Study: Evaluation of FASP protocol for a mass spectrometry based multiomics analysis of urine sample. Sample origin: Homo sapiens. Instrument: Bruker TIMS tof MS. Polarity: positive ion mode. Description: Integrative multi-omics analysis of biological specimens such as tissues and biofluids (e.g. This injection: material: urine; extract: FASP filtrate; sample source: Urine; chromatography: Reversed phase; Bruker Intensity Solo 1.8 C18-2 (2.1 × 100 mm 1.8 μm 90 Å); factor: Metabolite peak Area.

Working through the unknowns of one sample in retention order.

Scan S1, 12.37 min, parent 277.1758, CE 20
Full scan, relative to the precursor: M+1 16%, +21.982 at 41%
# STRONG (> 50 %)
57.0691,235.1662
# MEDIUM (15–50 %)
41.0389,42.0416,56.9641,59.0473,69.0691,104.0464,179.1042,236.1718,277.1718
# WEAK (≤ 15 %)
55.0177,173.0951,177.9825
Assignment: Ion formula C17H25O3+; adduct and structure open. This scan alone may not settle the call.
Chance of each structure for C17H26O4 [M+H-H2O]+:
  Embelin, CCCCCCCCCCCC1=C(O)C(=O)C=C(O)C1=O, p=0.10
  none of these, p=0.90
Peaks:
  41.0389: C3H5+
  55.0177: C3H3O+
  57.0691: C4H9+
  59.0473: C3H7O+
  69.0691: C5H9+
  173.0951: C12H13O+
  179.1042: C11H15O2+
  235.1662: C15H23O2+

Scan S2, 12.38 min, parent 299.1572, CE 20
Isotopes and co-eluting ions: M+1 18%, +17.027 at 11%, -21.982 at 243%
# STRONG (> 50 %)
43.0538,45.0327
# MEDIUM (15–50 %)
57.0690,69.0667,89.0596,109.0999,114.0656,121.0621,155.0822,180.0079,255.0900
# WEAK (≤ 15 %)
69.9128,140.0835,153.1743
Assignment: Ion formula probably C17H24NaO3+. Another ion of the same compound would help confirm this.
Peaks:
  43.0538: C3H7+
  45.0327: C2H5O+
  57.0690: C4H9+
  121.0621: C6H10NaO+

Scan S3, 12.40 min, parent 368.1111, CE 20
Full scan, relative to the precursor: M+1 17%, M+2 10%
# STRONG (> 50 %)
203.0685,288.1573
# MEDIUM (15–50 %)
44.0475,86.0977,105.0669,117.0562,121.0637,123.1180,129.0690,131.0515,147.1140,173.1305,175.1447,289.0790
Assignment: Losses from the precursor: SO3 to 288.1573. By mass alone: 123.1180 C9H15+, 86.0977 C5H12N+, 44.0475 C2H6N+. Formula: undetermined. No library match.

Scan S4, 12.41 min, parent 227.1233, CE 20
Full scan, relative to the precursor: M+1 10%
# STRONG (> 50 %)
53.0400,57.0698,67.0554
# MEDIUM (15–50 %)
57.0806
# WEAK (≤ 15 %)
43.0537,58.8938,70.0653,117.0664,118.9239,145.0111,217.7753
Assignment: By mass alone: 70.0653 C4H8N+, 67.0554 C5H7+, 57.0698 C4H9+, 53.0400 C4H5+, 43.0537 C3H7+. Candidate ion formulas, none certain: C7H19N2O6+ (score 0.18, explains 66%). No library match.

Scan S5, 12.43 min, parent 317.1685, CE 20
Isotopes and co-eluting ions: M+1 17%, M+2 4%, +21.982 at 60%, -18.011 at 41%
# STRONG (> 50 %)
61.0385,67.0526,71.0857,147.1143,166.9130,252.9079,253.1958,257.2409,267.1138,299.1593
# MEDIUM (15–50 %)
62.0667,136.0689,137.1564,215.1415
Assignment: Losses from the precursor: H2O to 299.1593. By mass alone: 71.0857 C5H11+. Formula: undetermined. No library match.

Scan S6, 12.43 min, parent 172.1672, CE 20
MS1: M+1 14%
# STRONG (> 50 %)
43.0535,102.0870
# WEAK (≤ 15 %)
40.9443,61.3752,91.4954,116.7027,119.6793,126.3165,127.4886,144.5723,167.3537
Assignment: Ion formula probably C10H22NO+. This scan alone may not settle the call. Much of the strong signal is not assigned to this ion.

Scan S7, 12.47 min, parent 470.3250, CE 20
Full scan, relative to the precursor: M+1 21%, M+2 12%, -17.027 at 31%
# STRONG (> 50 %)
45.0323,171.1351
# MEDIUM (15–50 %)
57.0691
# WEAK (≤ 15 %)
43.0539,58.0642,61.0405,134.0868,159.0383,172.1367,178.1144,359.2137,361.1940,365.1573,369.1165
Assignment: By mass alone: 58.0642 C3H8N+, 57.0691 C4H9+, 45.0323 C2H5O+, 43.0539 C3H7+. Formula: undetermined. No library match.

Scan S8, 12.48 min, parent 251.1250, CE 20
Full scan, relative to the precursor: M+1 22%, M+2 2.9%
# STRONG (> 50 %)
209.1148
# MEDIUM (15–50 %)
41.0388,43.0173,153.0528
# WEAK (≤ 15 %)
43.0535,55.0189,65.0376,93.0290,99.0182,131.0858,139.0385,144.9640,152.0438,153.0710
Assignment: Likely formula C14H18O4 ([M+H]+, ion C14H19O4+). This scan alone may not settle the call.
Peaks:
  41.0388: C3H5+
  43.0173: C2H3O+
  43.0535: C3H7+
  55.0189: C3H3O+
  65.0376: C5H5+
  131.0858: C10H11+
  139.0385: C7H7O3+
  153.0528: C8H9O3+
  153.0710: C12H9+
  209.1148: C12H17O3+

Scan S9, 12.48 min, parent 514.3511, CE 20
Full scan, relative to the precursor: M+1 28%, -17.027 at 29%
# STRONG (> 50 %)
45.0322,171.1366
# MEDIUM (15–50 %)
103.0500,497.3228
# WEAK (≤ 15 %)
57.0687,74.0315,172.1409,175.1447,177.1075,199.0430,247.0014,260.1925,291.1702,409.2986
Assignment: Losses from the precursor: NH3 to 497.3228. By mass alone: 57.0687 C4H9+, 45.0322 C2H5O+. Formula: undetermined. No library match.

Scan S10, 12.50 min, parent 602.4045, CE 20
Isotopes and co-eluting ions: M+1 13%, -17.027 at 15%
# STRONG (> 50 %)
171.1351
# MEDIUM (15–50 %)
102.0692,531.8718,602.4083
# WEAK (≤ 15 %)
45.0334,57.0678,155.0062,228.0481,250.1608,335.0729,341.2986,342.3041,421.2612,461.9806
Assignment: By mass alone: 57.0678 C4H9+, 45.0334 C2H5O+. Formula: undetermined. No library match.

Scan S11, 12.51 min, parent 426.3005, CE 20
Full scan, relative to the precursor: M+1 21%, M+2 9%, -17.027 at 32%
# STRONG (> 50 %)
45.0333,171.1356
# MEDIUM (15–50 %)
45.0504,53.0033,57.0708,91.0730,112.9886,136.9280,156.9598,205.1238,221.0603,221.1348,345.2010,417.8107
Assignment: By mass alone: 91.0730 C4H11O2+, 57.0708 C4H9+, 45.0333 C2H5O+. Formula: undetermined. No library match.

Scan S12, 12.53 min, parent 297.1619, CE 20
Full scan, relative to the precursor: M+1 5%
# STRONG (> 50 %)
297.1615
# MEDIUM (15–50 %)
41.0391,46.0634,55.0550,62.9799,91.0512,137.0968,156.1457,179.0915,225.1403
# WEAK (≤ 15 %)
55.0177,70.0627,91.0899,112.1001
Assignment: Losses from the precursor: C2H8NO4P to 156.1457. By mass alone: 55.0550 C4H7+, 55.0177 C3H3O+, 46.0634 C2H8N+, 41.0391 C3H5+. Formula: undetermined. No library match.

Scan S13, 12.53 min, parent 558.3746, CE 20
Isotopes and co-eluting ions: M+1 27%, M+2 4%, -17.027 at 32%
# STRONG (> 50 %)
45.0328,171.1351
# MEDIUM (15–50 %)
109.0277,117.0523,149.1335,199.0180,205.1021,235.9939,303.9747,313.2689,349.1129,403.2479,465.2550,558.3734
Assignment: By mass alone: 149.1335 C11H17+, 117.0523 C5H9O3+, 45.0328 C2H5O+. Candidate ion formulas, none certain: C33H52NO6+ (score 0.27, explains 71%). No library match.

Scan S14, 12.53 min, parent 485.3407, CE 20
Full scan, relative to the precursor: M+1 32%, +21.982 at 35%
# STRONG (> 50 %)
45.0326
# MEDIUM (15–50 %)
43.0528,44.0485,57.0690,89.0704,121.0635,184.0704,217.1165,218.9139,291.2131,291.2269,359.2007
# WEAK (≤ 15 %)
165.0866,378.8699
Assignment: By mass alone: 89.0704 C3H9N2O+, 57.0690 C4H9+, 45.0326 C2H5O+, 44.0485 C2H6N+, 43.0528 C3H7+. Formula: undetermined. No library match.

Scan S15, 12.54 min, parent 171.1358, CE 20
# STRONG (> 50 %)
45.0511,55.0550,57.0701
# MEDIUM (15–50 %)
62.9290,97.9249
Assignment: Ion formula probably C10H19O2+.
Peaks:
  55.0550: C4H7+
  57.0701: C4H9+

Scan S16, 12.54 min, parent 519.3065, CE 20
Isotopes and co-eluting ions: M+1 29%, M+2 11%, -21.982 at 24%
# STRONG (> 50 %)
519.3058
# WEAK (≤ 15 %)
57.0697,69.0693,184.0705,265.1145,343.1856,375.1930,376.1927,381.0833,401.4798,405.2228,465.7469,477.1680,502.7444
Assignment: By mass alone: 69.0693 C5H9+, 57.0697 C4H9+. Formula: undetermined. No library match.

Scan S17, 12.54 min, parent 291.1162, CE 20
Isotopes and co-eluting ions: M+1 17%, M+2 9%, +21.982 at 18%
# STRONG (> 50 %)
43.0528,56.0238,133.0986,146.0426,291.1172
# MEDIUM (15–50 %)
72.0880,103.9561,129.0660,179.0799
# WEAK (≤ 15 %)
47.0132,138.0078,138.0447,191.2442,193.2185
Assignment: Losses from the precursor: C6H10O5 to 129.0660. By mass alone: 43.0528 C3H7+. Candidate ion formulas, none certain: C11H19N2O7+ (score 0.30, explains 68%). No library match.

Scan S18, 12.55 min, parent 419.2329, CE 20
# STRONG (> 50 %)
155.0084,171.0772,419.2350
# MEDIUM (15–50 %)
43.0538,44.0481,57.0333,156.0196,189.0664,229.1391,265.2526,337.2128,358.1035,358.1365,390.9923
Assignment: By mass alone: 57.0333 C3H5O+, 44.0481 C2H6N+, 43.0538 C3H7+. Formula: undetermined. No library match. The spectrum may be mixed.

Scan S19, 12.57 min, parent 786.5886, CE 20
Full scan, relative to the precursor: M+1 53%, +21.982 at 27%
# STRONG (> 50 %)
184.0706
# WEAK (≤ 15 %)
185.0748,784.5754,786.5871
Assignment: Ion formula probably C44H85NO8P+. Class: Glycerophospholipids. This scan alone may not settle the call.
Peaks:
  184.0706: C5H15NO4P+

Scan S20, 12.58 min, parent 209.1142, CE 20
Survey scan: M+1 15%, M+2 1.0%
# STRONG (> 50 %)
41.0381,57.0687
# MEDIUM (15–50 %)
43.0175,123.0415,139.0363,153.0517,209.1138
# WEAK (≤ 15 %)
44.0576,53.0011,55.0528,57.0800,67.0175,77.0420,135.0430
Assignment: Ion formula probably C12H17O3+.
Peaks:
  41.0381: C3H5+
  43.0175: C2H3O+
  53.0011: C3HO+
  55.0528: C4H7+
  57.0687: C4H9+
  67.0175: C4H3O+
  123.0415: C7H7O2+
  135.0430: C8H7O2+
  209.1138: C12H17O3+ precursor

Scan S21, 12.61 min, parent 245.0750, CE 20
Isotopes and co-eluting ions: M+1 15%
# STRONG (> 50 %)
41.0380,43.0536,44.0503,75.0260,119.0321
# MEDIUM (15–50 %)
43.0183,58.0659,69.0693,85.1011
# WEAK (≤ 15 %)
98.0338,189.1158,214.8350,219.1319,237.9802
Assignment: By mass alone: 69.0693 C5H9+, 58.0659 C3H8N+, 44.0503 C2H6N+, 43.0536 C3H7+, 43.0183 C2H3O+, 41.0380 C3H5+. Formula: undetermined. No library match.

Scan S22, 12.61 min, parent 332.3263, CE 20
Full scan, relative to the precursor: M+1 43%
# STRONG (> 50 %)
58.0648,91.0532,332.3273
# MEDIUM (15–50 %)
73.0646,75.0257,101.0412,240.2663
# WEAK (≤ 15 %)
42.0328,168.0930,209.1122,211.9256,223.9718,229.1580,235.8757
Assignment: [M]+ of C23H42N; a weak lead is Benzyl-dimethyl-tetradecylammonium, CCCCCCCCCCCCCC[N+](C)(C)Cc1ccccc1 or something close to it.
Chance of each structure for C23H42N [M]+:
  Benzyl-dimethyl-tetradecylammonium, CCCCCCCCCCCCCC[N+](C)(C)Cc1ccccc1, p=0.43
  none of these, p=0.57
Peaks:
  42.0328: C2H4N+
  58.0648: C3H8N+
  91.0532: C7H7+
  240.2663: C16H34N+
  332.3273: C23H42N+ precursor

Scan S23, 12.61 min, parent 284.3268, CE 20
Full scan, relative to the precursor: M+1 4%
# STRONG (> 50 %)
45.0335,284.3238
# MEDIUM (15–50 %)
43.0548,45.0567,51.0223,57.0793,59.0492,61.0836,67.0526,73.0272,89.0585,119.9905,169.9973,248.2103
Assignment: By mass alone: 73.0272 C3H5O2+, 59.0492 C3H7O+, 45.0335 C2H5O+, 43.0548 C3H7+. Formula: undetermined. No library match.

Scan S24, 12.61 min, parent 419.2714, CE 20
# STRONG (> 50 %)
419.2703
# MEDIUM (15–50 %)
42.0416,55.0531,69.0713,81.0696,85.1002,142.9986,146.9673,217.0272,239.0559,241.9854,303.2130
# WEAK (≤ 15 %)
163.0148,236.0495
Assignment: By mass alone: 85.1002 C6H13+, 69.0713 C5H9+, 55.0531 C4H7+. Formula: undetermined. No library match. The spectrum may be mixed.

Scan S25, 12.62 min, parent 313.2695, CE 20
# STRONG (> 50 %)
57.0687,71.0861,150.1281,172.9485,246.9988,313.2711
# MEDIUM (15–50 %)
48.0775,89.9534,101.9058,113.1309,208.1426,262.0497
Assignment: By mass alone: 113.1309 C8H17+, 71.0861 C5H11+, 57.0687 C4H9+. Formula: undetermined. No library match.

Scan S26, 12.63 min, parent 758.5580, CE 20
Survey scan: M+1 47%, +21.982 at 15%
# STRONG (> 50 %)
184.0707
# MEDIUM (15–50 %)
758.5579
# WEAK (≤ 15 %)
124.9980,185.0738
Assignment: Likely the lipid PC 34:2 (C42H80NO8P, [M+H]+). This scan alone may not settle the call.
Peaks:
  124.9980: C2H6O4P+
  184.0707: C5H15NO4P+
  758.5579: C42H81NO8P+ precursor

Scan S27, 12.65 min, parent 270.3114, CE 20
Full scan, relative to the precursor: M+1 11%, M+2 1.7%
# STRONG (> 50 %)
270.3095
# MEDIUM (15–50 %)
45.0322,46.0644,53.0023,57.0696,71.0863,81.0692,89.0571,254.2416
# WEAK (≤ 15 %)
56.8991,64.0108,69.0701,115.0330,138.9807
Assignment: By mass alone: 69.0701 C5H9+, 57.0696 C4H9+, 46.0644 C2H8N+, 45.0322 C2H5O+. Formula: undetermined. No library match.

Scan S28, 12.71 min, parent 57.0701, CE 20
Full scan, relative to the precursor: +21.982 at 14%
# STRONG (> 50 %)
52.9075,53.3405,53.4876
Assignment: Ion formula probably C4H9+. Possibly formed in the source. Much of the strong signal is not assigned to this ion.

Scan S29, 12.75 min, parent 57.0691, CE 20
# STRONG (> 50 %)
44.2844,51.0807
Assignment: Ion formula probably C4H9+. Possibly formed in the source. Much of the strong signal is not assigned to this ion.
